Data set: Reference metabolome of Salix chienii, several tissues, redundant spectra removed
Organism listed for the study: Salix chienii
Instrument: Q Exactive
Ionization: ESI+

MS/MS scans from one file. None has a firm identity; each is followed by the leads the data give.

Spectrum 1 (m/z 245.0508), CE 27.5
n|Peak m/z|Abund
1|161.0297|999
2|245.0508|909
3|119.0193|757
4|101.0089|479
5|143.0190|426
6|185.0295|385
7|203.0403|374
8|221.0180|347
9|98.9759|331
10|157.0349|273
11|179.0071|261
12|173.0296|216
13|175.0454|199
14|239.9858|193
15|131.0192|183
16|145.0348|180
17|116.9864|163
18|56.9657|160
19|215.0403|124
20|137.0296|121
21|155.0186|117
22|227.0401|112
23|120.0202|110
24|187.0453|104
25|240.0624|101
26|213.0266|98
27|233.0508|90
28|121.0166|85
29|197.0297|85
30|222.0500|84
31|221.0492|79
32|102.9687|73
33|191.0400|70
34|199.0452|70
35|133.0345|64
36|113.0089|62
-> Losses from the precursor: H2O to 227.0401, CH2O to 215.0403, C2H2O to 203.0403, C2H4O2 to 185.0295.

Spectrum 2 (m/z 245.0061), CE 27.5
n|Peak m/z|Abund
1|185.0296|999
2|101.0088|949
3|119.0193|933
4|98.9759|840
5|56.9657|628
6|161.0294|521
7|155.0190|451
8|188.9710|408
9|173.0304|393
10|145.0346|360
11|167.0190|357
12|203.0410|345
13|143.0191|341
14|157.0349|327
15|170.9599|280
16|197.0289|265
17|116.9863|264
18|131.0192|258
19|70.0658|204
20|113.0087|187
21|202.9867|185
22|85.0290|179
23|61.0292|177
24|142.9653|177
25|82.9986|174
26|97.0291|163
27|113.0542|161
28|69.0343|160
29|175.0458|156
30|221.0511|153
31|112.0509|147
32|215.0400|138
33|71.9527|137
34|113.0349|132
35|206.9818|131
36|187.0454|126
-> Fragments with one fitting formula: 113.0349 C4H5N2O2+, 112.0509 C4H6N3O+, 85.0290 C4H5O2+, 61.0292 C2H5O2+.

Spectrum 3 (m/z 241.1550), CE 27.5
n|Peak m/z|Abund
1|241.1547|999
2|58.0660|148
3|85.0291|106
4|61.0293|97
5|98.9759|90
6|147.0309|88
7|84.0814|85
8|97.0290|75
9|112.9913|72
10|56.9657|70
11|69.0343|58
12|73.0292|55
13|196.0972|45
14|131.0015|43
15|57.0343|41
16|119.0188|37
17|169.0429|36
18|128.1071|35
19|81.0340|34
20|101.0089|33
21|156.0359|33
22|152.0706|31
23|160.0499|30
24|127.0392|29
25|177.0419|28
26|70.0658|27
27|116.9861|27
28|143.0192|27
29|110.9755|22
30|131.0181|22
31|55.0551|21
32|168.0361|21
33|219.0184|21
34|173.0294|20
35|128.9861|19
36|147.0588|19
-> Tentative composition C12H21N2O3+.

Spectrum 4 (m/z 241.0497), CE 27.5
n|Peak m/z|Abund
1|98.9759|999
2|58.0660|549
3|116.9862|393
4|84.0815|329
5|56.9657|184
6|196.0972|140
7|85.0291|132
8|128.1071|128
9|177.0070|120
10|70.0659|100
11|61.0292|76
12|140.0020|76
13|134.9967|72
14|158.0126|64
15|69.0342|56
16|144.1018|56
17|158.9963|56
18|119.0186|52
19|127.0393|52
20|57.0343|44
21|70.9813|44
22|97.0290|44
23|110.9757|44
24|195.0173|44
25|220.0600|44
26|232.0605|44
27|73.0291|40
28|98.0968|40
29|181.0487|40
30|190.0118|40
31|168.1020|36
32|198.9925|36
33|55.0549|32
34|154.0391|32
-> Probably not a sample metabolite as such: calcium adduct ion, CaC8H13N2O4+.

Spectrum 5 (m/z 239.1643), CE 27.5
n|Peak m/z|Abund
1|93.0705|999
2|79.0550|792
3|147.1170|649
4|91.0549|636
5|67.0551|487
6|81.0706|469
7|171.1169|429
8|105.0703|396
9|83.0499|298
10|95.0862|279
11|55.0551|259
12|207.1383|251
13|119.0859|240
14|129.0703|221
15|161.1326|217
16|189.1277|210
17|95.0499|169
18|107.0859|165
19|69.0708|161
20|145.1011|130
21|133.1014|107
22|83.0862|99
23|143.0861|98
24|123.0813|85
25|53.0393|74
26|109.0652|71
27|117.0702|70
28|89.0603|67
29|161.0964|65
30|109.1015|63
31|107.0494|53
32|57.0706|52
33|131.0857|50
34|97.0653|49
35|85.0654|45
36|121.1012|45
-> Ion C14H23O3+, likely [M+H]+ of C14H22O3; structure open.
Peak assignments: m/z 53.0393 C4H5+ | m/z 55.0551 C4H7+ | m/z 57.0706 C4H9+ | m/z 67.0551 C5H7+ | m/z 69.0708 C5H9+ | m/z 79.0550 C6H7+ | m/z 81.0706 C6H9+ | m/z 83.0499 C5H7O+ | m/z 83.0862 C6H11+ | m/z 85.0654 C5H9O+ | m/z 91.0549 C7H7+ | m/z 93.0705 C7H9+ | m/z 95.0499 C6H7O+ | m/z 95.0862 C7H11+ | m/z 97.0653 C6H9O+ | m/z 105.0703 C8H9+ | m/z 107.0494 C7H7O+ | m/z 107.0859 C8H11+ | m/z 109.0652 C7H9O+ | m/z 109.1015 C8H13+ | m/z 117.0702 C9H9+ | m/z 119.0859 C9H11+ | m/z 121.1012 C9H13+ | m/z 123.0813 C8H11O+ | m/z 129.0703 C10H9+ | m/z 131.0857 C10H11+ | m/z 133.1014 C10H13+ | m/z 143.0861 C11H11+ (loss of C3H12O3) | m/z 145.1011 C11H13+ (loss of C3H10O3) | m/z 147.1170 C11H15+ (loss of C3H8O3) | m/z 161.0964 C11H13O+ (loss of C3H10O2) | m/z 161.1326 C12H17+ (loss of C2H6O3) | m/z 171.1169 C13H15+ (loss of CH8O3) | m/z 189.1277 C13H17O+ (loss of CH6O2) | m/z 207.1383 C13H19O2+ (loss of CH4O)

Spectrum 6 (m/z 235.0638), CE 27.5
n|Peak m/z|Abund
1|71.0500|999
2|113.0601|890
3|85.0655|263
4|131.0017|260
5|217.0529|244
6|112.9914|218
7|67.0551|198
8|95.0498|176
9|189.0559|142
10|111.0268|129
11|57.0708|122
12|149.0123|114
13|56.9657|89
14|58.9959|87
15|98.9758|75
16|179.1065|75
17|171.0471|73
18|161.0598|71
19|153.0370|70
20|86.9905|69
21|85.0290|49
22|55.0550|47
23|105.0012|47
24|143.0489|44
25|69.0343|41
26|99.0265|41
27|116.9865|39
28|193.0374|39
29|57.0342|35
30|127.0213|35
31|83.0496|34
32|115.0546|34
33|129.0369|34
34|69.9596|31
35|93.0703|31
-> Losses from the precursor: H2O to 217.0529. Ranked ion formulas (unconfirmed): C9H15O5S+, score 0.62. If right, neutral C9H14O5S, [M+H]+. Under C9H15O5S+: main product ions: 217.0529 C9H13O4S+, 171.0471 C8H11O2S+, 153.0370 C8H9OS+, 113.0601 C6H9O2+, 112.9914 CH5O4S+, 111.0268 C6H7S+, 105.0012 C3H5O2S+, 99.0265 C5H7S+, 98.9758 H3O4S+, 95.0498 C6H7O+, 86.9905 C3H3OS+, 85.0655 C5H9O+, 85.0290 C4H5O2+, 71.0500 C4H7O+, 69.0343 C4H5O+, 67.0551 C5H7+, 58.9959 C2H3S+, 57.0708 C4H9+, 55.0550 C4H7+.

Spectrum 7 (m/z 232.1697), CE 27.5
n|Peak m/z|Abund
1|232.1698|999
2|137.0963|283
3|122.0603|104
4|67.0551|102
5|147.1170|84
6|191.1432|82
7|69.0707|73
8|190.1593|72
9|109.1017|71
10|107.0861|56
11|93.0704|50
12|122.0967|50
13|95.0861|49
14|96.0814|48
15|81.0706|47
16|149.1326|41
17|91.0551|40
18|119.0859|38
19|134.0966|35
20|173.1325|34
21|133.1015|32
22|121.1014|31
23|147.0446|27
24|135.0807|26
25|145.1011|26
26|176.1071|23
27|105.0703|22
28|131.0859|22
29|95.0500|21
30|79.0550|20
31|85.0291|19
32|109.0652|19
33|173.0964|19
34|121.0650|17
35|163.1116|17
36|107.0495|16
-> Ion C15H22NO+, likely [M+H]+ of C15H21NO; structure open.
Peak assignments: m/z 67.0551 C5H7+ | m/z 69.0707 C5H9+ | m/z 79.0550 C6H7+ | m/z 81.0706 C6H9+ | m/z 91.0551 C7H7+ | m/z 93.0704 C7H9+ | m/z 95.0500 C6H7O+ | m/z 95.0861 C7H11+ | m/z 96.0814 C6H10N+ | m/z 105.0703 C8H9+ | m/z 107.0495 C7H7O+ | m/z 107.0861 C8H11+ | m/z 109.0652 C7H9O+ | m/z 109.1017 C8H13+ | m/z 119.0859 C9H11+ | m/z 121.0650 C8H9O+ | m/z 121.1014 C9H13+ | m/z 122.0603 C7H8NO+ | m/z 122.0967 C8H12N+ | m/z 131.0859 C10H11+ | m/z 133.1015 C10H13+ (loss of C5H9NO) | m/z 134.0966 C9H12N+ (loss of C6H10O) | m/z 135.0807 C9H11O+ (loss of C6H11N) | m/z 137.0963 C9H13O+ (loss of C6H9N) | m/z 145.1011 C11H13+ (loss of C4H9NO) | m/z 147.1170 C11H15+ (loss of C4H7NO) | m/z 149.1326 C11H17+ (loss of C4H5NO) | m/z 163.1116 C11H15O+ (loss of C4H7N) | m/z 173.0964 C12H13O+ (loss of C3H9N) | m/z 173.1325 C13H17+ (loss of C2H5NO) | m/z 176.1071 C11H14NO+ (loss of C4H8) | m/z 190.1593 C13H20N+ (loss of C2H2O) | m/z 191.1432 C13H19O+ (loss of C2H3N) | m/z 232.1698 precursor

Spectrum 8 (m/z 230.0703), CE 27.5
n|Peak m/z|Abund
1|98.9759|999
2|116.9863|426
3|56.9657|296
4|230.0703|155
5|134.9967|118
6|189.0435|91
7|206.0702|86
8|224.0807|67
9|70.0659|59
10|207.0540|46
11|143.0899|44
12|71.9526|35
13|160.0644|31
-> Probably not a sample metabolite as such: calcium adduct ion, CaC8H16NO4+.
